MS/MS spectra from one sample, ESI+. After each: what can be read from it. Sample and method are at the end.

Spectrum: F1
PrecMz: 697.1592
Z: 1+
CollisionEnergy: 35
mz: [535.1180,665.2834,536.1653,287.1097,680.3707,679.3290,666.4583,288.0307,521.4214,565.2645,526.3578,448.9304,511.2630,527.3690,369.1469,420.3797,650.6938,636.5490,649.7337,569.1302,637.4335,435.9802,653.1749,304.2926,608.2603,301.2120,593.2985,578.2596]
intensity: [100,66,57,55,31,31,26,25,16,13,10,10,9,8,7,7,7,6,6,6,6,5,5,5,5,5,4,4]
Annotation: Ion formula probably C30H33O19+. This scan alone may not settle the call. RT = 38.8 min

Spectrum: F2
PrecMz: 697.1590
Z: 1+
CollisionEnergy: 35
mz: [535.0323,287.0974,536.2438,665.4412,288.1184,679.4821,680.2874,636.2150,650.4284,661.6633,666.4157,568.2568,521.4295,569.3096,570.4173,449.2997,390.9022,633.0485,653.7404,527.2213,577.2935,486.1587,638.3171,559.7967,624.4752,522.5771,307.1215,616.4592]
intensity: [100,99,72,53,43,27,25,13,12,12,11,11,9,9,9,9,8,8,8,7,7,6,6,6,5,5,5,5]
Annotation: Ion formula probably C30H33O19+. This scan alone may not settle the call. RT = 38.7 min

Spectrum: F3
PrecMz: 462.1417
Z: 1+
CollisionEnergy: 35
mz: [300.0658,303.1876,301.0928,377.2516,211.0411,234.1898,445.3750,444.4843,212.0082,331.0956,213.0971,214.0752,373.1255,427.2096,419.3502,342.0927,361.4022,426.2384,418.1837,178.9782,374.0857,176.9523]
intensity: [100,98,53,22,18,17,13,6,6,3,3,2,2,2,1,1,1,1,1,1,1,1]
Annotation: Unassigned. RT = 38.7 min

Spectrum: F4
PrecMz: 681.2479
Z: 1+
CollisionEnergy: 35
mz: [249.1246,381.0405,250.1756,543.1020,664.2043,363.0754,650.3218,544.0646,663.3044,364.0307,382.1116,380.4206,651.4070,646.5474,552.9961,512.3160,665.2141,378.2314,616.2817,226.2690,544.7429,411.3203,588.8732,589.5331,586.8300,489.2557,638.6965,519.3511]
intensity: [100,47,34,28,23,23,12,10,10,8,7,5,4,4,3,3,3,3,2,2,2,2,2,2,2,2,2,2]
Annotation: Formula candidates: C26H41N4O17+, score 0.10. RT = 38.7 min

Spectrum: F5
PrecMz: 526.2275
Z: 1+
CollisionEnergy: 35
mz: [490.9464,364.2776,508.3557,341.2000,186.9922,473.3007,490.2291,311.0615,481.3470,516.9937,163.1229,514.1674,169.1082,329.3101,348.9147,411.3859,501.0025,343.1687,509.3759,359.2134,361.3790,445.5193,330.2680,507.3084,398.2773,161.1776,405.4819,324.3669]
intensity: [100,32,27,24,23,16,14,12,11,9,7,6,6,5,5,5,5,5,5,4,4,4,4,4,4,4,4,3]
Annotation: By mass alone: 169.1082 C7H13N4O+, 163.1229 C10H15N2+. RT = 39.3 min

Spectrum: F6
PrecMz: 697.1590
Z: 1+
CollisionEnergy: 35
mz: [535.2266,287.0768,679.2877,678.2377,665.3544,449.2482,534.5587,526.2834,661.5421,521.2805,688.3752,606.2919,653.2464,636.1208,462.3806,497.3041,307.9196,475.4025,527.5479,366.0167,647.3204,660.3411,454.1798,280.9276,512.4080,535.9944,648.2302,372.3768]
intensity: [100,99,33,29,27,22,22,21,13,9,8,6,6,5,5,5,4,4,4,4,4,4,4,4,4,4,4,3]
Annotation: Ion formula probably C30H33O19+. This scan alone may not settle the call. Much of the strong signal is not assigned to this ion. RT = 38.7 min

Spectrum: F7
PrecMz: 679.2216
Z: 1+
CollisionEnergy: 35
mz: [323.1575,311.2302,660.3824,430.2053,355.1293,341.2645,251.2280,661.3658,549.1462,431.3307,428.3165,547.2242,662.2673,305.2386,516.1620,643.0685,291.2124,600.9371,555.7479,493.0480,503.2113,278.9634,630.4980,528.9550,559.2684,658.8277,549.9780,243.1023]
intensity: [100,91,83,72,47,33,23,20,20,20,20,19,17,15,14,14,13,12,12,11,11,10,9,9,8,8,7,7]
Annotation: Ion formula probably C30H40NaO16+. This scan alone may not settle the call. Much of the strong signal is not assigned to this ion. RT = 39.0 min

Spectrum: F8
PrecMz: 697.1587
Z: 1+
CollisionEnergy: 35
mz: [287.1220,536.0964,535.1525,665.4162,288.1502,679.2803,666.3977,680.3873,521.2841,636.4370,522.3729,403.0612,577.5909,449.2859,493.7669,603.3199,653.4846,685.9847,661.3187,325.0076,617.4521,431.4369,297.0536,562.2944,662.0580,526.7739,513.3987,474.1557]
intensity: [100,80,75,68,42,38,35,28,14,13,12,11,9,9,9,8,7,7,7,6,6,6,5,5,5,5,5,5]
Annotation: Ion formula probably C30H33O19+. This scan alone may not settle the call. Much of the strong signal is not assigned to this ion. RT = 38.7 min

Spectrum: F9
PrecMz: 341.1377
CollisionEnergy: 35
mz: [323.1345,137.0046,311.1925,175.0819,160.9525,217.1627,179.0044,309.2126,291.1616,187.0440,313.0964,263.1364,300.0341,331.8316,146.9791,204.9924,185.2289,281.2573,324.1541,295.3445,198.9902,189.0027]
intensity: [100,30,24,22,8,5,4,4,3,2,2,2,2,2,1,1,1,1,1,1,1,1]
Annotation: Ion formula probably C20H21O5+. This scan alone may not settle the call. Much of the strong signal is not assigned to this ion. RT = 39.3 min

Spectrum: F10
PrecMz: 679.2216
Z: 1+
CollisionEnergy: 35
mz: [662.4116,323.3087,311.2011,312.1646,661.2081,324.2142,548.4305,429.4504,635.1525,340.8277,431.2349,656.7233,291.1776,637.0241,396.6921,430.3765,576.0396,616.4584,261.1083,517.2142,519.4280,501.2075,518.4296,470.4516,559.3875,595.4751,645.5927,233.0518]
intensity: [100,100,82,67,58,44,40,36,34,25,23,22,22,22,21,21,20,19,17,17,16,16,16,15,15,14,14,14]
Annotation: Ion formula probably C30H40NaO16+. This scan alone may not settle the call. Much of the strong signal is not assigned to this ion. RT = 39.1 min

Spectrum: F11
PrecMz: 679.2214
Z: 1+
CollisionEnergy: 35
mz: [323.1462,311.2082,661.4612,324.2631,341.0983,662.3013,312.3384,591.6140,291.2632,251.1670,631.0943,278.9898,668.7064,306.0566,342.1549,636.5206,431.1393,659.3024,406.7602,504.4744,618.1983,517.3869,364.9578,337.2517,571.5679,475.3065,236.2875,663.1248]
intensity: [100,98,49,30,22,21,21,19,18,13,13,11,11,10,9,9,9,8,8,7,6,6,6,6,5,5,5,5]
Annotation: Ion formula probably C30H40NaO16+. RT = 39.1 min

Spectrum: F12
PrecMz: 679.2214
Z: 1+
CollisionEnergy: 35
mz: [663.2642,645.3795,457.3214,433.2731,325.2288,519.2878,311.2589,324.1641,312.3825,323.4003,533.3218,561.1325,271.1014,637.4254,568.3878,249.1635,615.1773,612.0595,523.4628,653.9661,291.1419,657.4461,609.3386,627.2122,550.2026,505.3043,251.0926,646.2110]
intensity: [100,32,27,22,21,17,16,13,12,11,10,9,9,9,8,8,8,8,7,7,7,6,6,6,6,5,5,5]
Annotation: Ion formula probably C30H40NaO16+. This scan alone may not settle the call. Much of the strong signal is not assigned to this ion. RT = 39.2 min

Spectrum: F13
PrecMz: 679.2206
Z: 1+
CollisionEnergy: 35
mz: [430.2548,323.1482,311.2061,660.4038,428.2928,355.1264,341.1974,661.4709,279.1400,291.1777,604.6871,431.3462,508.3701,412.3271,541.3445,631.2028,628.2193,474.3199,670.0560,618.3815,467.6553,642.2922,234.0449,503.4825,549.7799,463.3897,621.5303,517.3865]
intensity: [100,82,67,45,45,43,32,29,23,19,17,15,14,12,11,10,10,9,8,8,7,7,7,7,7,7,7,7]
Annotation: Ion formula probably C30H40NaO16+. This scan alone may not settle the call. RT = 39.0 min

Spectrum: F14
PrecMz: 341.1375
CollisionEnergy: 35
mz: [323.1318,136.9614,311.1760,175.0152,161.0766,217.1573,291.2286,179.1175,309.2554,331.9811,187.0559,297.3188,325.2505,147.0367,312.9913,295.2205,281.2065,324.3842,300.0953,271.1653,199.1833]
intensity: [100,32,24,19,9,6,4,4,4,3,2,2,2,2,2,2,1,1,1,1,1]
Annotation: Ion formula probably C20H21O5+. This scan alone may not settle the call. RT = 39.2 min

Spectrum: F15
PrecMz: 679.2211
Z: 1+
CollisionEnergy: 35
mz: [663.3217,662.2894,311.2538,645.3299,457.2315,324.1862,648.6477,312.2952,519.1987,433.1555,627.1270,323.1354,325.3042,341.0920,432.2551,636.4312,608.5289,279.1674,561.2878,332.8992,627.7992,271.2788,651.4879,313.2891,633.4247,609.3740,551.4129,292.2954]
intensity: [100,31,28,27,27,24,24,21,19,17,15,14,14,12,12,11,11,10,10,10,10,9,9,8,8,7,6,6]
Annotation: Ion formula probably C30H40NaO16+. This scan alone may not settle the call. Much of the strong signal is not assigned to this ion. RT = 39.2 min

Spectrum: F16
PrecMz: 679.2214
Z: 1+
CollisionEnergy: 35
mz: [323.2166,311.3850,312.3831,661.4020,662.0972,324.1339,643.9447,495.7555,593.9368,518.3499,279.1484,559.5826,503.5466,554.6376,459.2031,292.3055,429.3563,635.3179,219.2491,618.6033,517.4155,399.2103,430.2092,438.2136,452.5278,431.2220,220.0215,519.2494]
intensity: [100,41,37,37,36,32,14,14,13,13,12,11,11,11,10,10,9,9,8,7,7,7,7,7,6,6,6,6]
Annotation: Ion formula probably C30H40NaO16+. This scan alone may not settle the call. Much of the strong signal is not assigned to this ion. RT = 39.1 min

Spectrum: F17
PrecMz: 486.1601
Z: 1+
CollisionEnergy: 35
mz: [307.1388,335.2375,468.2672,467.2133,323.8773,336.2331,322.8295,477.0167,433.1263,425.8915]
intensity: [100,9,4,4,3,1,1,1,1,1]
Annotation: Formula candidates: C21H28NO12+, score 0.48. RT = 39.3 min

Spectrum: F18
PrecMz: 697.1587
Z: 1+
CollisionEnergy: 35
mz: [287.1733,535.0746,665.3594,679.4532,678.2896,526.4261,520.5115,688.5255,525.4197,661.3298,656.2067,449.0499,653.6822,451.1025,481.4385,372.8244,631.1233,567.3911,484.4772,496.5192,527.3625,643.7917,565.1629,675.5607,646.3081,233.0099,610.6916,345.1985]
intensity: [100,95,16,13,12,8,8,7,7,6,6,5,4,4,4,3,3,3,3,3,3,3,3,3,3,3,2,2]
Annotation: Ion formula probably C30H33O19+. This scan alone may not settle the call. Much of the strong signal is not assigned to this ion. RT = 38.7 min

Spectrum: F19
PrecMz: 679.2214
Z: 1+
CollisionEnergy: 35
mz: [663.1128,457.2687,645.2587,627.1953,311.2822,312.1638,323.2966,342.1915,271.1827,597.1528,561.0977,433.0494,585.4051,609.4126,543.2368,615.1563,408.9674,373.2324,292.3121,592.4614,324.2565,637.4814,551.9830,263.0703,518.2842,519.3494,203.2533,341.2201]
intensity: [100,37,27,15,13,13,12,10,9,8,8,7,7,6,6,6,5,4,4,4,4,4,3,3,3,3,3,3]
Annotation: Ion formula probably C30H40NaO16+. This scan alone may not settle the call. Much of the strong signal is not assigned to this ion. RT = 39.2 min

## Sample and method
Listed for the study as a whole: Petroselinum crispum, blank sample
Instrument: LTQ-FT (Thermo Fisher Scientific)
This injection: organism: Petroselinum crispum; cultivar: Paramount; tissue: root; treatment: cultivation shelf grown
Project: LC-MS analysis of parsley
